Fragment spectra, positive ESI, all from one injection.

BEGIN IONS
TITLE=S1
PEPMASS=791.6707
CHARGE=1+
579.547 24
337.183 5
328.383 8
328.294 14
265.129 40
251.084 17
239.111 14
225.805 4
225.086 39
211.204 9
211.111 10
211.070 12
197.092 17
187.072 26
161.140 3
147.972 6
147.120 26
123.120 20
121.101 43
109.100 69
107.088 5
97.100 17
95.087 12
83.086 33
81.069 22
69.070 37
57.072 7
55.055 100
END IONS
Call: Fragments with one fitting formula: 97.100 C7H13+, 95.087 C7H11+, 83.086 C6H11+, 69.070 C5H9+, 55.055 C4H7+. No formula scored well. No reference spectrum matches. Retention time: 1931 s.

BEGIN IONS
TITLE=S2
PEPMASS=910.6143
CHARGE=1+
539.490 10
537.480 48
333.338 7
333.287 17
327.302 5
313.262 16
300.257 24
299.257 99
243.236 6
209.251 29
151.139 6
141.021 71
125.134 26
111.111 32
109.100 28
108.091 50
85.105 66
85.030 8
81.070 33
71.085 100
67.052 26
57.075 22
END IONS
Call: Fragments with one fitting formula: 125.134 C9H17+, 85.030 C4H5O2+, 71.085 C5H11+. No formula scored well. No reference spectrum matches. Retention time: 1938 s.

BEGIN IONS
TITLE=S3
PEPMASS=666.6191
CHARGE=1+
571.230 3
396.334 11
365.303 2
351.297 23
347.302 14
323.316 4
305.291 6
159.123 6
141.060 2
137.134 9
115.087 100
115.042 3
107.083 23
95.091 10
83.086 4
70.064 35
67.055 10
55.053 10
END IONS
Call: Fragments with one fitting formula: 137.134 C10H17+, 115.087 C5H11N2O+, 70.064 C4H8N+, 67.055 C5H7+, 55.053 C4H7+. No formula scored well. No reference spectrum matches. Retention time: 1937 s.

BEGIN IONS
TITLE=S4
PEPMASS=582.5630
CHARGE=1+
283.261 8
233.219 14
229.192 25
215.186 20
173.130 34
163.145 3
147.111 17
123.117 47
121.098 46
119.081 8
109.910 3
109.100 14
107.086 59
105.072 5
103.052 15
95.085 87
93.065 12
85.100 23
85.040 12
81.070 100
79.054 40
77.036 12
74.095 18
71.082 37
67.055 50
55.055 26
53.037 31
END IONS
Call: Fragments with one fitting formula: 147.111 C6H15N2O2+, 85.100 C6H13+, 85.040 C3H5N2O+, 74.095 C4H12N+, 67.055 C5H7+, 55.055 C4H7+. Candidate ion formulas, none certain: C40H72NO+ (62% of fragment height). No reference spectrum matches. Retention time: 1907 s.

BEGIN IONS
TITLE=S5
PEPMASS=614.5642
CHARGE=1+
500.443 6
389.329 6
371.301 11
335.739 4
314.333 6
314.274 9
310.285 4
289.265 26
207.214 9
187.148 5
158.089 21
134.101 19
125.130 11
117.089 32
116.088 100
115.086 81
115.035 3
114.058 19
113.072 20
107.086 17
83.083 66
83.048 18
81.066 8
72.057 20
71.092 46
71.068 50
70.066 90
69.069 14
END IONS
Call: Fragments with one fitting formula: 115.086 C5H11N2O+, 113.072 C5H9N2O+, 70.066 C4H8N+, 69.069 C5H9+. No formula scored well. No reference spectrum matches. Retention time: 1917 s.

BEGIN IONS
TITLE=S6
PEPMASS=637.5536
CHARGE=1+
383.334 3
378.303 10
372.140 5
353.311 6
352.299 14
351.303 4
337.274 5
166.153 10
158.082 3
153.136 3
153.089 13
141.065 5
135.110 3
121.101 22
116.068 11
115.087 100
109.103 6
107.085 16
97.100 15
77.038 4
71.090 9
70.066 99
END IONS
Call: Tentative composition C38H73N2O5+. Likely class: Carboxylic acids and derivatives. Retention time: 1919 s.
Peaks:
70.066 = C4H8N+
77.038 = C6H5+
97.100 = C7H13+
107.085 = C8H11+
109.103 = C8H13+
115.087 = C5H11N2O+
121.101 = C9H13+
141.065 = C6H9N2O2+
153.089 = C4H13N2O4+
351.303 = C21H39N2O2+
378.303 = C23H40NO3+
Ranked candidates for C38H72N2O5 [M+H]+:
CCCCCCCC=CCCCCCCCC(=O)OC(CCCCCCCC)CCCCCCC(=O)NC(CCCN)C(=O)O (12%)
CCCCCC=CCCCCCCCC(=O)OC(CCCCCCCCC)CCCCCCCC(=O)NC(CCCN)C(=O)O (7%)
CCCCCCC=CCCCCCCCC(=O)OC(CCCCCCCC)CCCCCCCC(=O)NC(CCCN)C(=O)O (7%)
CCCCCCCCCC=CCCCCCCCC(=O)OC(CCCCCC)CCCCCCC(=O)NC(CCCN)C(=O)O (5%)
CCCCCCCCC=CCCCCCCCC(=O)OC(CCCCCCC)CCCCCCC(=O)NC(CCCN)C(=O)O (5%)
something else (64%)

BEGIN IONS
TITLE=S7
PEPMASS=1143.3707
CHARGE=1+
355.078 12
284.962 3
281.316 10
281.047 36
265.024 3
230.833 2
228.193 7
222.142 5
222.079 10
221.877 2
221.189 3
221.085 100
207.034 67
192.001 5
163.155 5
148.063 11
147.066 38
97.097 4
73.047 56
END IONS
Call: Likely siloxane background ion. Retention time: 1916 s.

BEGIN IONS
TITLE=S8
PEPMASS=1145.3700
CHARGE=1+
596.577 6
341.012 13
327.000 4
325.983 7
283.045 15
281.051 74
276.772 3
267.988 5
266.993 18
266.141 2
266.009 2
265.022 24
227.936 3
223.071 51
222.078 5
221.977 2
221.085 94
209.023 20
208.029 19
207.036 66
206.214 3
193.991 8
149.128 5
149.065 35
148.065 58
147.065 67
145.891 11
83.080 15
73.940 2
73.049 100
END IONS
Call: Likely siloxane background ion. Retention time: 1918 s.

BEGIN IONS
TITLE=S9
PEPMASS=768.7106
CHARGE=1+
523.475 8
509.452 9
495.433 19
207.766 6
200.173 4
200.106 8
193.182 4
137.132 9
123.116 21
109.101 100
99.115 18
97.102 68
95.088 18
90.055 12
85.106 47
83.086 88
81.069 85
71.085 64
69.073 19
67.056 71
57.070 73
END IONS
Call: Tentative composition C47H94NO6+. Retention time: 1916 s.
Peaks:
57.070 = C4H9+
67.056 = C5H7+
71.085 = C5H11+
81.069 = C6H9+
83.086 = C6H11+
97.102 = C7H13+
109.101 = C8H13+
123.116 = C9H15+
137.132 = C10H17+
200.106 = C13H14NO+
509.452 = C32H61O4+
523.475 = C33H63O4+

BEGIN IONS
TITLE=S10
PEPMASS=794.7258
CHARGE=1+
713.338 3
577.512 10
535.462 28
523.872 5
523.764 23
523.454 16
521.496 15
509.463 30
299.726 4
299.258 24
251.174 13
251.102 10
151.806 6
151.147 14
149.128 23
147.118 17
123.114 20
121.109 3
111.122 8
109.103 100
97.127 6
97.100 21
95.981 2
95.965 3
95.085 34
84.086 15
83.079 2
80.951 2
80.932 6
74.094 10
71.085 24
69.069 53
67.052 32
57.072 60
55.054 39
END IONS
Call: Tentative composition C49H96NO6+. Retention time: 1929 s.
Peaks:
55.054 = C4H7+
69.069 = C5H9+
71.085 = C5H11+
95.085 = C7H11+
97.100 = C7H13+
109.103 = C8H13+
147.118 = C11H15+
151.147 = C11H19+
299.258 = C18H35O3+
521.496 = C34H65O3+

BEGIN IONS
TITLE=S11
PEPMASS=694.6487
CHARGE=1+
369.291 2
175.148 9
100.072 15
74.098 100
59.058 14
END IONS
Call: Tentative composition C47H84NO2+. Retention time: 1922 s.
Peaks:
175.148 = C13H19+

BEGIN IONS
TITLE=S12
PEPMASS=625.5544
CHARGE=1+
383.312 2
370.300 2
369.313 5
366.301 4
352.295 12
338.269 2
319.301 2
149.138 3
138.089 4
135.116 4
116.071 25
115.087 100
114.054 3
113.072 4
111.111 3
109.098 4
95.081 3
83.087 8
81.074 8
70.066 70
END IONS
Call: C37H73N2O5+; most likely C37H72N2O5 as [M+H]+. No structure assigned. Retention time: 1912 s.
Peaks:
70.066 = C4H8N+
83.087 = C6H11+
113.072 = C5H9N2O+
115.087 = C5H11N2O+
116.071 = C5H10NO2+
135.116 = C10H15+
369.313 = C21H41N2O3+
Ranked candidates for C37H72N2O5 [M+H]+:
Ornithine-containing lipid, CC(C)CCCCCCCCCCCC(=O)OC(CCCCCCCCCCCC(C)C)CC(=O)NC(CCCN)C(=O)O (13%)
5-amino-2-(9-decanoyloxydocosanoylamino)pentanoic acid, CCCCCCCCCCCCCC(CCCCCCCC(=O)NC(CCCN)C(=O)O)OC(=O)CCCCCCCCC (3%)
CCCCCCCCCCCCCCCC(=O)OC(CCCCCCCC)CCCCCCC(=O)NC(CCCN)C(=O)O (3%)
something else (81%)

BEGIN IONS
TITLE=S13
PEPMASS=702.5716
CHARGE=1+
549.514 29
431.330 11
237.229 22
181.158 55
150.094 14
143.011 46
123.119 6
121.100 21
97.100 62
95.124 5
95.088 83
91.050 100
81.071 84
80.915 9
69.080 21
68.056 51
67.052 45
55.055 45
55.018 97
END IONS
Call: Fragments with one fitting formula: 97.100 C7H13+, 81.071 C6H9+, 55.055 C4H7+, 55.018 C3H3O+. No formula scored well. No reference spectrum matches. Retention time: 1924 s.

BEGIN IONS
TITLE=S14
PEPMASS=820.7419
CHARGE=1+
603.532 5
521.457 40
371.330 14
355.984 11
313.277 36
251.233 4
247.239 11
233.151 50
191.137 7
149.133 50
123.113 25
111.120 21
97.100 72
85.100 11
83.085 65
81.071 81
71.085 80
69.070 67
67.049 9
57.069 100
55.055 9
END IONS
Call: Tentative composition C51H98NO6+. Retention time: 1931 s.
Peaks:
55.055 = C4H7+
57.069 = C4H9+
69.070 = C5H9+
71.085 = C5H11+
81.071 = C6H9+
83.085 = C6H11+
85.100 = C6H13+
97.100 = C7H13+
149.133 = C11H17+
371.330 = C26H43O+
521.457 = C33H61O4+
603.532 = C39H71O4+

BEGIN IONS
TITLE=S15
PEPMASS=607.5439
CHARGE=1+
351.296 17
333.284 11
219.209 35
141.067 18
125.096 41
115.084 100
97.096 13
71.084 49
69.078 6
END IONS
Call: Tentative composition C37H71N2O4+. Retention time: 1908 s.

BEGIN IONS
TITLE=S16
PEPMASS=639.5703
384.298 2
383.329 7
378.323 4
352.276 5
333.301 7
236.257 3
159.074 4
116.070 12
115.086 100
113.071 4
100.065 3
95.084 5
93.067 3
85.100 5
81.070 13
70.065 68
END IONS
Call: C38H75N2O5+; most likely C38H74N2O5 as [M+H]+. No structure assigned. Likely class: Carboxylic acids and derivatives. Retention time: 1914 s.
Peaks:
70.065 = C4H8N+
81.070 = C6H9+
85.100 = C6H13+
95.084 = C7H11+
115.086 = C5H11N2O+
116.070 = C5H10NO2+
333.301 = C19H41O4+
378.323 = C20H44NO5+
383.329 = C22H43N2O3+
Ranked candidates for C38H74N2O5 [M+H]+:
CCCCCCCCCCCCCCCCC(=O)OC(CCCCCCCCCCCCC)CC(=O)NC(CCCN)C(=O)O (in silico) (8%)
CCCCCCCCCCCCCCCCC(=O)OC(CCCCCCCC)CCCCCCC(=O)NC(CCCN)C(=O)O (3%)
CC(C)CCCCCCCCCCCCCC(=O)OC(CCCCCCCCCCC(C)C)CC(=O)NC(CCCN)C(=O)O (in silico) (3%)
something else (86%)

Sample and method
Source: Streptomyces sp.
MS platform: 6530A Q-TOF LC/MS
Strain: CC228A
Latitude and longitude as deposited: 26.59 N, 102.03 W
Dataset: Mexican Actinobacterial Isolates
Keywords: Streptomyces, Nocardia, Natural products
Repository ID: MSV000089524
